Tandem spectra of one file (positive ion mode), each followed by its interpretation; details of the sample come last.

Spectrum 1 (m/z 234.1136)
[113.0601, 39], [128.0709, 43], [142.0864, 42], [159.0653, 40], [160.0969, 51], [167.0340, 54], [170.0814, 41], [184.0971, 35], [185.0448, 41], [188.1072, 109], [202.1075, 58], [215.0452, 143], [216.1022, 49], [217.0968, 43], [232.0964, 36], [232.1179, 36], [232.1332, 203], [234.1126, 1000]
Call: Best ion formula, uncertain: C13H16NO3+. Possibly formed in the source. tR 155 s.

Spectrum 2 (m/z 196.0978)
[71.0498, 90] [C4H7O+], [85.0290, 105] [C4H5O2+], [87.0446, 322] [C4H7O2+], [89.0603, 1000] [C4H9O2+], [119.0493, 80] [C8H7O+], [129.0548, 99] [C6H9O3+], [133.0860, 352], [136.0758, 848] [C8H10NO+ tyrosine immonium], [137.0598, 330] [C8H9O2+], [137.0789, 63], [147.0443, 97] [C9H7O2+], [147.0652, 198], [167.0816, 253], [178.0864, 119] [C10H12NO2+], [179.0704, 333] [C10H11O3+], [194.1177, 977], [194.1540, 124], [196.0969, 304] [precursor]
Call: [M+H]+ of C10H13NO3, probably Tyrosine methyl ester, COC(=O)C(N)Cc1ccc(O)cc1. tR 148 s.
Candidates for C10H13NO3 [M+H]+, with the chance of each: 77% Tyrosine methyl ester, COC(=O)C(N)Cc1ccc(O)cc1; 23% something else

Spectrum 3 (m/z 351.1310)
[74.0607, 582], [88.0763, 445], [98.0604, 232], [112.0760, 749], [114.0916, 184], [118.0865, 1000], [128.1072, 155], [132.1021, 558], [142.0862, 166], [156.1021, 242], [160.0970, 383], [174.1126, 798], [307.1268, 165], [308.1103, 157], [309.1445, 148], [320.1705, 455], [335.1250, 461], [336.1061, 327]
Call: By mass alone: 118.0865 C5H12NO2+, 98.0604 C5H8NO+, 88.0763 C4H10NO+, 74.0607 C3H8NO+. Ranked ion formulas (unconfirmed): C15H19N4O6+ 0.23. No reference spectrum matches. tR 161 s.

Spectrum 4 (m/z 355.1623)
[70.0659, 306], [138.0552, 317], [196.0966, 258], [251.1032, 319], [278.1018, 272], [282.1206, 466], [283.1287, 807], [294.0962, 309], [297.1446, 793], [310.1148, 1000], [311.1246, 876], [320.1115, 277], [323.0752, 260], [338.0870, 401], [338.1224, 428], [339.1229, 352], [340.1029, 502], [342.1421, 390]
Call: By mass alone: 70.0659 C4H8N+. Often a marker: 70.0659 (proline immonium); isomers are possible. Formula: undetermined. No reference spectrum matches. tR 160 s.

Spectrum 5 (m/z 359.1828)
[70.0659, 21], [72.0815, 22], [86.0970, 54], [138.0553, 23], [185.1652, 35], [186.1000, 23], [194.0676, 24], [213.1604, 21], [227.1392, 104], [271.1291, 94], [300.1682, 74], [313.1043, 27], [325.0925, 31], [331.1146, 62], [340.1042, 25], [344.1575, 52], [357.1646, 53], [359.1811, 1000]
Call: Mass differences fit C5H8O4 to 227.1392. By mass alone: 86.0970 C5H12N+, 72.0815 C4H10N+, 70.0659 C4H8N+. Often a marker: 86.0970 (leucine or isoleucine immonium), 70.0659 (proline immonium); isomers are possible. Ranked ion formulas (unconfirmed): C16H27N2O7+ 0.14. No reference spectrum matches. tR 153 s.

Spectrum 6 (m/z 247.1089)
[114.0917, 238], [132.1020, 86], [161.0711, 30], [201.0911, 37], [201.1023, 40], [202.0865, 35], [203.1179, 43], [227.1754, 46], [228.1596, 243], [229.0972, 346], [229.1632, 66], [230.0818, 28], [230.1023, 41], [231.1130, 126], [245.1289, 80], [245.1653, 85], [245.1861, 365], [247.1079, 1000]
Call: Best ion formula, uncertain: C13H15N2O3+. tR 163 s.

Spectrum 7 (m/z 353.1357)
[74.0607, 173] [C3H8NO+], [98.0605, 167] [C5H8NO+], [118.0866, 287] [C5H12NO2+], [160.0969, 197] [C7H14NO3+], [174.1127, 213] [C8H16NO3+], [307.1325, 169], [308.1124, 146] [C15H18NO6+], [318.0972, 129] [C16H16NO6+], [333.1814, 128], [334.0900, 132], [334.1253, 181], [335.1252, 494] [C16H19N2O6+], [335.1590, 130], [336.1056, 320], [337.1396, 221], [351.1550, 364], [351.1913, 160], [353.1346, 1000] [precursor]
Call: Best ion formula, uncertain: C16H21N2O7+. tR 167 s.
Candidates for C16H17NO7 [M+NH4]+, with the chance of each: 15% Salfredin A7, CC(C(=O)O)C1Cc2c(cc3c(c2O)CN(C(C)C(=O)O)C3=O)O1; 85% something else

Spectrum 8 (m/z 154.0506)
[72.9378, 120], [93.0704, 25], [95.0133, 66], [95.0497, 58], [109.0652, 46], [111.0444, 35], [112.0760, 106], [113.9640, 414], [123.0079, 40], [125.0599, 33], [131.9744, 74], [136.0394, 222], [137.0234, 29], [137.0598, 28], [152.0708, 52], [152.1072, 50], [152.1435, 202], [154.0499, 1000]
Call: Ion C7H8NO3+, likely [M+H]+ of C7H7NO3; structure open. tR 165 s.

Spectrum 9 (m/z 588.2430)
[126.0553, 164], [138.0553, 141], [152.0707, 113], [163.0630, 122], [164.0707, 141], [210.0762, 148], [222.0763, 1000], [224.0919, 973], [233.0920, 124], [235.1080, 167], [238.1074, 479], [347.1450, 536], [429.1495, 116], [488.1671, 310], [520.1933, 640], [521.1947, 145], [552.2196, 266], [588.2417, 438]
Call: Mass differences fit 2 H2O to 552.2196. Formula: undetermined. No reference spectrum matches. tR 152 s.

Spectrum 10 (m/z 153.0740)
[59.0499, 31], [72.9378, 59], [83.0498, 43], [91.0548, 1000] [C7H7+], [92.0581, 71], [95.0133, 35], [95.0497, 34], [110.0604, 60], [113.9640, 211], [131.9743, 35], [135.0554, 46], [151.1119, 117]
Call: Best ion formula, uncertain: C9H13S+. tR 147 s.
Candidates for C9H12S [M+H]+, with the chance of each: 20% Benzyl ethyl sulfide, CCSCc1ccccc1; 4% 7-ethylsulfanylcyclohepta-1,3,5-triene, CCSC1C=CC=CC=C1; 3% 1-methyl-1,3,3a,7a-tetrahydro-2-benzothiophene, CC1SCC2C=CC=CC21; 73% something else

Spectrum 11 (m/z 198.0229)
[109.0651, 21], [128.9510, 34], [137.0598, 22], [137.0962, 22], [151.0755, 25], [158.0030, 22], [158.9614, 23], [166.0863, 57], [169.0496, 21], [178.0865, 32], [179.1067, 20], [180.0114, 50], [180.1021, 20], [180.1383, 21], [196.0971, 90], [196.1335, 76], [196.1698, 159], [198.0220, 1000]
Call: Mass differences fit H2O to 180.0114. Formula: undetermined. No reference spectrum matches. tR 167 s.

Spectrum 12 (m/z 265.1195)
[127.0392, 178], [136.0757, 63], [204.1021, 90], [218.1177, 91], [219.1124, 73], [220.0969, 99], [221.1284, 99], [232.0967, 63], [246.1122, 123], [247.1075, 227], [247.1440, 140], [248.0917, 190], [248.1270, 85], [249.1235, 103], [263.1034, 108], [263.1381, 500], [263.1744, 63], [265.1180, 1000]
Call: Best ion formula, uncertain: C13H17N2O4+. tR 169 s.

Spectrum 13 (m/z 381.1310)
[98.0606, 139] [C5H8NO+], [126.0553, 167] [C6H8NO2+], [138.0551, 180] [C7H8NO2+], [168.0657, 162] [C8H10NO3+], [318.0967, 148] [C16H16NO6+], [319.1309, 176] [C16H19N2O5+], [321.1102, 157] [C15H17N2O6+], [335.1268, 206], [336.1055, 138], [362.1251, 351], [363.1190, 521] [C17H19N2O7+], [363.1561, 160], [364.0997, 257], [365.1360, 213], [379.1134, 130], [379.1509, 406], [379.1899, 324], [381.1294, 1000] [precursor]
Call: Best ion formula, uncertain: C17H21N2O8+. tR 156 s.

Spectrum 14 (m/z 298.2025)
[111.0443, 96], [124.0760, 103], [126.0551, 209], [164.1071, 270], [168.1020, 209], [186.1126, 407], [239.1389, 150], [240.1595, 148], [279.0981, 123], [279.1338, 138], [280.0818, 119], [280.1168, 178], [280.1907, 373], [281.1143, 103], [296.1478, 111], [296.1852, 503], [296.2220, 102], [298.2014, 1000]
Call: Ion C16H28NO4+, likely [M+H]+ of C16H27NO4; structure open. tR 159 s.

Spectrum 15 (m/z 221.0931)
[60.0451, 84] [C2H6NO+], [82.0658, 54] [C5H8N+], [83.0497, 146] [C5H7O+], [84.0450, 130] [C4H6NO+], [86.0606, 42] [C4H8NO+], [110.0604, 87] [C6H8NO+], [111.0444, 299] [C6H7O2+], [126.0551, 199] [C6H8NO2+], [128.0708, 349] [C6H10NO2+], [152.0707, 85] [C8H10NO2+], [170.0812, 1000], [171.0846, 93], [175.0867, 114] [C10H11N2O+], [188.0918, 179], [203.0816, 64] [C11H11N2O2+], [219.1123, 75], [219.1488, 66], [221.0916, 167] [precursor]
Call: Ion formula C11H13N2O3+; adduct and structure open. tR 147 s.

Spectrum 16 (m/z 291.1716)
[58.0658, 77] [C3H8N+], [102.0555, 118] [C4H8NO2+], [126.0553, 98] [C6H8NO2+], [138.0551, 345] [C7H8NO2+], [144.0658, 82] [C6H10NO3+], [162.0763, 102], [168.0656, 83] [C8H10NO3+], [205.0975, 75] [C11H13N2O2+], [245.1288, 67] [C14H17N2O2+], [247.1082, 83] [C13H15N2O3+], [273.1239, 204], [273.1599, 771] [C16H21N2O2+], [274.1063, 109], [274.1634, 113], [275.1032, 121], [275.1385, 79] [C15H19N2O3+], [289.1546, 93], [291.1700, 1000] [precursor]
Call: [M+H]+ of C16H22N2O3; a weak lead is Procaterol, CCC(NC(C)C)C(O)c1ccc(O)c2nc(O)ccc12 or something close to it. tR 156 s.
Candidates for C16H22N2O3 [M+H]+, with the chance of each: 11% Procaterol, CCC(NC(C)C)C(O)c1ccc(O)c2nc(O)ccc12; 89% something else

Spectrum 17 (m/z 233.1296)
[74.0607, 177] [C3H8NO+], [84.0450, 44] [C4H6NO+], [86.0970, 52] [C5H12N+], [110.0604, 59] [C6H8NO+], [111.0444, 49] [C6H7O2+], [126.0552, 49] [C6H8NO2+], [128.0708, 65] [C6H10NO2+], [132.1020, 71], [140.0706, 50] [C7H10NO2+], [170.0813, 63], [187.1442, 65], [188.1072, 46] [C12H14NO+], [202.1074, 56], [215.0451, 68], [217.0970, 62] [C12H13N2O2+], [231.1128, 55], [231.1496, 101], [233.1283, 1000] [precursor]
Call: Ion C13H17N2O2+, likely [M+H]+ of C13H16N2O2; structure open. tR 151 s.
Candidates for C13H16N2O2 [M+H]+, with the chance of each: 16% Mofebutazone, CCCCC1C(=O)NN(c2ccccc2)C1=O; 8% 2-(dimethylamino)-3-(1H-indol-3-yl)propanoic acid, CN(C)C(Cc1c[nH]c2ccccc12)C(=O)O; 76% something else

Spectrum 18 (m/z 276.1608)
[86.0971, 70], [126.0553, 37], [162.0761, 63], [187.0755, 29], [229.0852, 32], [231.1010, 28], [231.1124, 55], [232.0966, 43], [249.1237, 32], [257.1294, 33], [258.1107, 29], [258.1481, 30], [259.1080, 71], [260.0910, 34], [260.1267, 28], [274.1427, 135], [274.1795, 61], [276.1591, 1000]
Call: By mass alone: 86.0971 C5H12N+. Often a marker: 86.0971 (leucine or isoleucine immonium); isomers are possible. Formula: undetermined. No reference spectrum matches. tR 167 s.

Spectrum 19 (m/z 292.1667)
[97.0290, 276] [C5H5O2+], [124.0758, 224] [C7H10NO+], [127.0392, 301] [C6H7O3+], [187.0603, 383], [204.1023, 220] [C12H14NO2+], [232.0968, 314] [C13H14NO3+], [233.1278, 234], [234.1126, 318] [C13H16NO3+], [248.0913, 272], [248.1279, 268] [C14H18NO3+], [249.1235, 415] [C13H17N2O3+], [250.1071, 276], [275.1031, 417], [275.1394, 614] [C15H19N2O3+], [276.0856, 273], [276.1216, 401], [277.1186, 1000], [278.1021, 429]
Call: Ion C15H22N3O3+, likely [M+H]+ of C15H21N3O3; structure open. tR 168 s.

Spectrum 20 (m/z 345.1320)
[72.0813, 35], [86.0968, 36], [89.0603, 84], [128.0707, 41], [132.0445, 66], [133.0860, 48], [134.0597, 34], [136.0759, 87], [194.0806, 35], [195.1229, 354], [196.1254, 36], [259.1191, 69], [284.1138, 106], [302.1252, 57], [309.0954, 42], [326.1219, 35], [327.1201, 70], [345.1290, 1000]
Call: Mass differences fit H2O to 327.1201, HNCO to 302.1252. By mass alone: 89.0603 C4H9O2+, 86.0968 C5H12N+, 72.0813 C4H10N+. Often a marker: 89.0603 (polyethylene glycol unit); isomers are possible. Ranked ion formulas (unconfirmed): C14H21N2O8+ 0.31. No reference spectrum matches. tR 163 s.

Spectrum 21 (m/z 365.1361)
[111.0443, 127] [C6H7O2+], [112.0761, 115] [C6H10NO+], [124.0759, 102] [C7H10NO+], [126.0552, 118] [C6H8NO2+], [138.0549, 119] [C7H8NO2+], [170.0814, 148] [C8H12NO3+], [188.1281, 179], [302.1015, 97], [319.1315, 110] [C16H19N2O5+], [321.1105, 97] [C15H17N2O6+], [347.1247, 333] [C17H19N2O6+], [348.1087, 142] [C17H18NO7+], [349.1058, 160] [C16H17N2O7+], [349.1401, 151], [363.1225, 159], [363.1543, 316], [363.1954, 161], [365.1344, 1000] [precursor]
Call: Best ion formula, uncertain: C17H21N2O7+. tR 157 s.

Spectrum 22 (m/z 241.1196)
[89.0603, 402] [C4H9O2+], [100.1126, 480] [C6H14N+], [136.0758, 243] [C8H10NO+], [150.0914, 207] [C9H12NO+], [151.0867, 236] [C8H11N2O+], [164.1071, 256] [C10H14NO+], [166.0864, 472] [C9H12NO2+], [176.1072, 324], [178.0864, 238] [C10H12NO2+], [181.0974, 427] [C9H13N2O2+], [204.1021, 744], [210.1127, 208], [222.1127, 916], [222.1489, 222], [223.1074, 1000] [C11H15N2O3+], [224.0922, 288] [C11H14NO4+], [239.1386, 494], [241.1197, 760] [precursor]
Call: Best ion formula, uncertain: C11H17N2O4+. tR 169 s.

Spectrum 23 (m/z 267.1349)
[113.0601, 61] [C6H9O2+], [127.0392, 101] [C6H7O3+], [145.0860, 62] [C7H13O3+], [206.0813, 62] [C11H12NO3+], [206.1178, 82] [C12H16NO2+], [220.0968, 75] [C12H14NO3+], [221.1282, 102] [C12H17N2O2+], [222.1126, 71] [C12H16NO3+], [248.0916, 145], [248.1280, 71], [249.0871, 67], [249.1231, 208] [C13H17N2O3+], [250.0710, 70], [250.1072, 178] [C13H16NO4+], [251.1019, 78], [265.1176, 269], [265.1551, 264], [267.1335, 1000] [precursor]
Call: Best ion formula, uncertain: C13H19N2O4+. tR 161 s.

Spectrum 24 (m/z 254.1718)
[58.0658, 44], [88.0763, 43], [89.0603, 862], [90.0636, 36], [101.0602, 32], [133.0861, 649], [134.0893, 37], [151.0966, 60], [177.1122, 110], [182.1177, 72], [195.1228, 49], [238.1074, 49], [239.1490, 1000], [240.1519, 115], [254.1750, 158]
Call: By mass alone: 89.0603 C4H9O2+. Often a marker: 89.0603 (polyethylene glycol unit); isomers are possible. Ranked ion formulas (unconfirmed): C9H24N3O5+ 0.08. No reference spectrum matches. tR 170 s.

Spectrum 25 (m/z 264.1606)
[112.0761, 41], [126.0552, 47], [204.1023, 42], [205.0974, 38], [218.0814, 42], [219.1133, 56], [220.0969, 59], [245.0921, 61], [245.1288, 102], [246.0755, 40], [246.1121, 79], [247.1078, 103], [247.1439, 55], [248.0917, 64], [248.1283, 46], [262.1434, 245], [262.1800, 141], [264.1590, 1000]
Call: Best ion formula, uncertain: C15H22NO3+. tR 163 s.

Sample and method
Listed for the study as a whole: Synechococcus, environmental samples
MS platform: Q Exactive HF-X
Preparation in this study: Solid-phase extracted (PPL) marine DOM samples; LC-MS/MS on Q Exactive HF-X, positive ionisation, MS2 acquisition.
Method: positive mode, MS2, Q Exactive HF-X
Study: DOM Interlab-LCMS 2021 - lab 18
Keywords: DOM, Interlab LCMS
